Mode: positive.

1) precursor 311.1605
311.160, 100 [C15H23N2O5+ (precursor)]
211.108, 54 [C10H15N2O3+]
101.060, 30 [C5H9O2+]
111.056, 29 [C5H7N2O+]
84.081, 15 [C5H10N+]
91.892, 9
55.055, 9 [C4H7+]
176.071, 8 [C10H10NO2+]
83.049, 8 [C5H7O+]
212.093, 7 [C10H14NO4+ loss of C5H9NO]
116.071, 6 [C5H10NO2+]
70.065, 6 [C4H8N+]
293.148, 6
110.060, 6 [C6H8NO+]
222.268, 5
193.893, 5
195.114, 5 [C10H15N2O2+]
122.969, 5
297.808, 4
299.064, 4
189.914, 4
What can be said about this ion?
Tentative composition C15H23N2O5+. Likely class: Carboxylic acids and derivatives. A better scan would help confirm this. Eluted at 83 s.

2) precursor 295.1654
295.165, 100 [C15H23N2O4+ (precursor)]
237.160, 26 [C13H21N2O2+ loss of C2H2O2]
101.060, 25 [C5H9O2+]
177.103, 24 [C10H13N2O+]
195.113, 17 [C10H15N2O2+]
86.097, 16 [C5H12N+]
55.055, 15 [C4H7+]
145.032, 12
73.011, 11
149.107, 10 [C9H13N2+]
83.049, 9 [C5H7O+]
279.134, 9 [C14H19N2O4+ loss of CH4]
84.081, 7 [C5H10N+]
70.065, 6 [C4H8N+]
120.081, 6 [C8H10N+]
81.034, 6 [C5H5O+]
178.087, 6 [C10H12NO2+]
167.118, 6 [C9H15N2O+]
237.123, 5 [C12H17N2O3+ loss of C3H6O]
166.086, 5 [C9H12NO2+]
136.076, 5 [C8H10NO+]
163.123, 5 [C10H15N2+]
Annotation?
Likely formula C15H22N2O4 ([M+H]+, ion C15H23N2O4+). Eluted at 85 s.

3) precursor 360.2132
86.097, 100 [C5H12N+]
199.181, 30 [C11H23N2O+]
200.128, 15 [C10H18NO3+]
307.165, 14 [C16H23N2O4+ loss of 2 H2O + NH3]
227.176, 12 [C12H23N2O2+]
325.176, 10 [C16H25N2O5+ loss of H2O + NH3]
163.076, 9 [C10H11O2+]
247.128, 8 [C10H19N2O5+]
164.107, 6 [C10H14NO+]
87.100, 5
200.184, 4
105.034, 4
218.139, 3
116.071, 3
69.070, 2
130.087, 2
Best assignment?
Tentatively Leu-Leu-Asp, CC(C)CC(N)C(=O)NC(CC(C)C)C(=O)NC(CC(=O)O)C(=O)O or a related isomer (C16H29N3O6, [M+H]+). Eluted at 87 s.
Possible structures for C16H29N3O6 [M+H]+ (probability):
Leu-Leu-Asp, CC(C)CC(N)C(=O)NC(CC(C)C)C(=O)NC(CC(=O)O)C(=O)O: 0.26
Leu-Ile-Asp, CCC(C)C(NC(=O)C(N)CC(C)C)C(=O)NC(CC(=O)O)C(=O)O: 0.07
Ile-Leu-Asp, CCC(C)C(N)C(=O)NC(CC(C)C)C(=O)NC(CC(=O)O)C(=O)O: 0.05
Ile-Ile-Asp, CCC(C)C(N)C(=O)NC(C(=O)NC(CC(=O)O)C(=O)O)C(C)CC: 0.05
something else: 0.57

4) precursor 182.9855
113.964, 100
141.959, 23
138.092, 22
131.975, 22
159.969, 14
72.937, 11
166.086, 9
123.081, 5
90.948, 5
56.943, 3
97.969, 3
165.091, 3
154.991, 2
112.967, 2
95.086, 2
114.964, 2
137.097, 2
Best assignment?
Reads as inorganic or metal-containing ion. Eluted at 88 s.

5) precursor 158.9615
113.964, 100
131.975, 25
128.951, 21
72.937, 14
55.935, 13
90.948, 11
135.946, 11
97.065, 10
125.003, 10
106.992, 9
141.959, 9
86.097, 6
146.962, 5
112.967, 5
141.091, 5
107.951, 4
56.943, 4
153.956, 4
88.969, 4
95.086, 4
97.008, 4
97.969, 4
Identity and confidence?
Reads as inorganic or metal-containing ion. Eluted at 88 s.

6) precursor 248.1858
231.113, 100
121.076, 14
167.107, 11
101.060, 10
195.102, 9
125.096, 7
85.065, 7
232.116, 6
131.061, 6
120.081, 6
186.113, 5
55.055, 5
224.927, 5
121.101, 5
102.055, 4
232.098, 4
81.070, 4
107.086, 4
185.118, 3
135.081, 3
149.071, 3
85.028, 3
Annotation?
Tentative composition C12H26NO4+. Much of the strong signal is not assigned to this ion. Eluted at 89 s.

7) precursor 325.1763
325.176, 100 [C16H25N2O5+ (precursor)]
225.124, 71 [C11H17N2O3+]
125.071, 33 [C6H9N2O+]
101.060, 15 [C5H9O2+]
55.055, 10 [C4H7+]
226.127, 9
83.049, 3 [C5H7O+]
70.066, 3 [C4H8N+]
165.103, 2
243.146, 2
126.075, 2
What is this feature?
Tentative composition C16H25N2O5+. A better scan would help confirm this. Eluted at 90 s.

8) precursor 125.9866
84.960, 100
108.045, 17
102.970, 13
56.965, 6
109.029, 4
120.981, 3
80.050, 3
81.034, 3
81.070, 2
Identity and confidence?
Probably not a sample metabolite as such: calcium adduct ion, CaC3H4NO2+. Eluted at 91 s.

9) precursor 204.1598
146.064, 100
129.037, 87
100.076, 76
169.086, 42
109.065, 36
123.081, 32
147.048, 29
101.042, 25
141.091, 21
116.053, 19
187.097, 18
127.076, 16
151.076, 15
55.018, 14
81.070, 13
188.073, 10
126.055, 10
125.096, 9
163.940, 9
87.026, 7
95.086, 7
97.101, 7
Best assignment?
Tentative composition C10H22NO3+. This spectrum alone may not be enough to confirm it. Much of the strong signal is not assigned to this ion. Eluted at 94 s.

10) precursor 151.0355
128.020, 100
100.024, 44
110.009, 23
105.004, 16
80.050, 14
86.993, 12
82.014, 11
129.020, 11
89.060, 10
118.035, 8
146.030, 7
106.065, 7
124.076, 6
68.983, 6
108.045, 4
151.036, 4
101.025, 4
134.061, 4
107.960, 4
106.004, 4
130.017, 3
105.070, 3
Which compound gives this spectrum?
Probably not a sample metabolite as such: magnesium adduct ion, MgC5H7N2O2+. Eluted at 94 s.

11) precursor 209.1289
209.129, 100 [C11H17N2O2+ (precursor)]
149.060, 38 [C9H9O2+ loss of C2H8N2]
193.098, 30 [C10H13N2O2+ loss of CH4]
165.102, 20 [C9H13N2O+ loss of C2H4O]
147.092, 18 [C9H11N2+ loss of C2H6O2]
105.034, 17 [C7H5O+]
96.044, 16 [C5H6NO+]
192.102, 12 [C11H14NO2+ loss of NH3]
175.087, 10 [C10H11N2O+ loss of CH6O]
87.044, 9 [C4H7O2+]
121.101, 7 [C9H13+ loss of C2H4N2O2]
105.070, 7 [C8H9+]
177.055, 7
121.065, 7 [C8H9O+ loss of C3H8N2O]
164.107, 7 [C10H14NO+ loss of CH3NO]
151.039, 6
149.097, 6
95.060, 5 [C5H7N2+]
131.086, 5 [C10H11+ loss of CH6N2O2]
109.076, 5 [C6H9N2+]
85.065, 5 [C5H9O+]
89.060, 5
Identity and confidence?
Tentative composition C11H17N2O2+. Eluted at 95 s.

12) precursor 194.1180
194.118, 100 [C11H16NO2+ (precursor)]
135.044, 50 [C8H7O2+ loss of C3H9N]
89.060, 29
58.066, 16 [C3H8N+]
91.892, 8
133.086, 6
109.959, 6
149.096, 6 [C10H13O+ loss of CH3NO]
73.029, 5 [C3H5O2+]
121.101, 5 [C9H13+ loss of C2H3NO2]
172.978, 5
107.086, 5 [C8H11+ loss of C3H5NO2]
107.049, 5 [C7H7O+ loss of C4H9NO]
178.050, 5
138.067, 4
136.048, 4
170.973, 4
135.081, 4 [C9H11O+ loss of C2H5NO]
154.086, 4 [C8H12NO2+ loss of C3H4]
125.964, 3
95.086, 3 [C7H11+ loss of C4H5NO2]
150.092, 3 [C9H12NO+ loss of C2H4O]
Which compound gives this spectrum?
Tentative composition C11H16NO2+. Eluted at 97 s.
Possible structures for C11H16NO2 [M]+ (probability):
(3-carboxyphenyl)methyl-trimethylazanium, C[N+](C)(C)Cc1cccc(C(=O)O)c1: 0.29
(4-carboxyphenyl)methyl-trimethylazanium, C[N+](C)(C)Cc1ccc(C(=O)O)cc1: 0.05
something else: 0.66

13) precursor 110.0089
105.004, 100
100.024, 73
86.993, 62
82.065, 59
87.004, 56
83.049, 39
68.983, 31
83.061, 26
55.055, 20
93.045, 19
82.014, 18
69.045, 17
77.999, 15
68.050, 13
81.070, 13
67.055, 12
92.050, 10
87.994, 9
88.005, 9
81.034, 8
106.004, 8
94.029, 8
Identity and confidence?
Probably not a sample metabolite as such: magnesium adduct ion, MgC3H4NO2+. Eluted at 99 s.

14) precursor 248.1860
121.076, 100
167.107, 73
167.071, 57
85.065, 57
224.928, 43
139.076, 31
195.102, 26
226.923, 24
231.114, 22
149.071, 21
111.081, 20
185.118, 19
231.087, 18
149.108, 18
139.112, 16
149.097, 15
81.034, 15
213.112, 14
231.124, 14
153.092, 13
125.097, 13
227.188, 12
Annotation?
Tentative composition C12H26NO4+. Much of the strong signal is not assigned to this ion. Eluted at 100 s.

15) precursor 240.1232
240.123, 100 [C12H18NO4+ (precursor)]
181.050, 17 [C9H9O4+ loss of C3H9N]
210.124, 17
126.055, 17 [C6H8NO2+]
89.060, 16 [C4H9O2+]
73.029, 12 [C3H5O2+]
223.145, 11
222.113, 11 [C12H16NO3+ loss of H2O]
99.044, 10 [C5H7O2+]
222.077, 9
109.065, 9 [C7H9O+]
81.070, 9 [C6H9+]
108.045, 9 [C6H6NO+]
195.123, 9
163.076, 9 [C10H11O2+ loss of C2H7NO2]
105.034, 8 [C7H5O+]
59.050, 8 [C3H7O+]
60.081, 8 [C3H10N+]
103.076, 7 [C5H11O2+]
123.081, 7 [C8H11O+]
222.124, 7
101.060, 6 [C5H9O2+]
Annotation?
Tentative composition C12H18NO4+. Eluted at 100 s.

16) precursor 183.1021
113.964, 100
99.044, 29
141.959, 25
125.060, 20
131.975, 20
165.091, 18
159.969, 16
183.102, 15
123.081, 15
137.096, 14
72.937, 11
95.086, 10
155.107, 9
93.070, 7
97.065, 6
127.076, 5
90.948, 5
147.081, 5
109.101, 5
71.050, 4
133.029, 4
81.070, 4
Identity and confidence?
Likely formula C10H14O3 ([M+H]+, ion C10H15O3+). Much of the strong signal is not assigned to this ion. Eluted at 100 s.

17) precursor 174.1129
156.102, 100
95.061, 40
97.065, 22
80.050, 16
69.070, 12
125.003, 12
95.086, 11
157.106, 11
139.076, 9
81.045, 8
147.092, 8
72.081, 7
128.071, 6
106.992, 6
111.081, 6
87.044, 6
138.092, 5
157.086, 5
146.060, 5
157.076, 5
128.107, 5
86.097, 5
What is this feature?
Neutral losses: H2O to 156.102. Fragments with one fitting formula: 157.086 C8H13O3+, 156.102 C8H14NO2+, 128.071 C6H10NO2+, 111.081 C7H11O+, 97.065 C6H9O+, 95.086 C7H11+, 95.061 C5H7N2+, 87.044 C4H7O2+, 72.081 C4H10N+, 69.070 C5H9+. Formula: undetermined. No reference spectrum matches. Eluted at 101 s.

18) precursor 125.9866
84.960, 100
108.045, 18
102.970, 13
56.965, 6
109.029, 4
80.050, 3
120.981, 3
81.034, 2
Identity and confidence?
Probably not a sample metabolite as such: calcium adduct ion, CaC3H4NO2+. Eluted at 102 s.

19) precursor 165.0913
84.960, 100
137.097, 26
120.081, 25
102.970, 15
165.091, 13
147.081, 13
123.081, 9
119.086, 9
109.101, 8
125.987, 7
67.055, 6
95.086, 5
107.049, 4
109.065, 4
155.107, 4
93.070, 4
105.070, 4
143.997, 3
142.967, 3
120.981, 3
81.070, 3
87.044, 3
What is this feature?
Neutral losses: H2O to 147.081, CO to 137.097. Fragments with one fitting formula: 137.097 C9H13O+, 123.081 C8H11O+, 120.081 C8H10N+, 119.086 C9H11+, 109.101 C8H13+, 95.086 C7H11+, 67.055 C5H7+. Commonly read as 120.081 (phenylalanine immonium), though other structures fit. Formula: undetermined. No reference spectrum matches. Eluted at 102 s.

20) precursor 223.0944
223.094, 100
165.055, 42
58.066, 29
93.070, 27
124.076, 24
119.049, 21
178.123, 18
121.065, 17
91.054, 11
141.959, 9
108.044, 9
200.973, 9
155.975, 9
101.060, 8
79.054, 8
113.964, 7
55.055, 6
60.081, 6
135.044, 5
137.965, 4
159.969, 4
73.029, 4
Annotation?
Likely formula C10H16O4 ([M+Na]+, ion C10H16NaO4+). Eluted at 102 s.

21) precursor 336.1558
276.134, 100 [C14H18N3O3+ loss of C2H4O2]
318.145, 28 [C16H20N3O4+ loss of H2O]
258.124, 27 [C14H16N3O2+ loss of C2H6O3]
336.157, 23 [C16H22N3O5+ (precursor)]
143.071, 21 [C7H11O3+]
300.134, 19 [C16H18N3O3+ loss of 2 H2O]
246.124, 16 [C13H16N3O2+ loss of C3H6O3]
123.079, 13 [C6H9N3+•]
277.138, 12
85.029, 11 [C4H5O2+]
101.060, 10 [C5H9O2+]
87.044, 8 [C4H7O2+]
113.060, 7 [C6H9O2+]
272.139, 6 [C15H18N3O2+ loss of CH2O2 + H2O]
111.044, 6 [C6H7O2+]
319.149, 6
259.127, 6
282.124, 6 [C16H16N3O2+ loss of 3 H2O]
152.107, 5 [C9H14NO+]
59.050, 5 [C3H7O+]
185.081, 5 [C9H13O4+]
167.071, 5 [C9H11O3+]
Identity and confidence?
Likely formula C16H21N3O5 ([M+H]+, ion C16H22N3O5+). A better scan would help confirm this. Eluted at 103 s.

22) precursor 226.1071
210.077, 100 [C10H12NO4+ loss of CH4]
226.107, 78 [C11H16NO4+ (precursor)]
126.055, 68 [C6H8NO2+]
208.097, 62 [C11H14NO3+ loss of H2O]
210.113, 62
90.977, 43
101.060, 38 [C5H9O2+]
166.086, 20 [C9H12NO2+ loss of C2H4O2]
55.055, 17 [C4H7+]
164.071, 13 [C9H10NO2+ loss of C2H6O2]
182.118, 12 [C10H16NO2+ loss of CO2]
125.079, 11
149.096, 10 [C10H13O+ loss of CH3NO3]
83.049, 10 [C5H7O+]
155.071, 10 [C8H11O3+ loss of C3H5NO]
109.101, 9 [C8H13+]
145.101, 9
207.101, 9
150.056, 9 [C8H8NO2+ loss of C3H8O2]
167.107, 9 [C10H15O2+ loss of CHNO2]
93.070, 9 [C7H9+]
123.081, 8 [C8H11O+]
What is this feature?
Composition C11H16NO4+; not identified further. A better scan would help confirm this. Eluted at 104 s.

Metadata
Organism: Homo sapiens
MS platform: Q Exactive
Study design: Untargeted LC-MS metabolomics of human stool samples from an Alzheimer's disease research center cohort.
Material: stool
Data set: U19 Stanford ADRC Samples
Tags: metabolomics, stool samples
MassIVE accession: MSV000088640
